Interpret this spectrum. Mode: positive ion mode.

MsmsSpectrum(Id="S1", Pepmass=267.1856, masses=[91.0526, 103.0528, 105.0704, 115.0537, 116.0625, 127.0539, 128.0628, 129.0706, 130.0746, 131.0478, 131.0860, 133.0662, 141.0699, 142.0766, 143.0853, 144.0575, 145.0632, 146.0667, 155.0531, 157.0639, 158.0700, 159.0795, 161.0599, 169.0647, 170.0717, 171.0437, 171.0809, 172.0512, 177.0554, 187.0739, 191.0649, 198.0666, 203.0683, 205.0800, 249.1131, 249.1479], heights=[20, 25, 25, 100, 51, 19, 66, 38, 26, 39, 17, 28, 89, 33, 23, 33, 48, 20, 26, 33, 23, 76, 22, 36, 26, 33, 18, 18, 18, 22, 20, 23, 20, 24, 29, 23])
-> Best ion formula, uncertain: C18H23N2+. Some main peaks are unassigned, so the spectrum may be mixed. Retention 3.0 min.

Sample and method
Source given for the study: LapTop
Acquired on: maXis
Study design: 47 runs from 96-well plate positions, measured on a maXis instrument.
Data set: LapTop v2
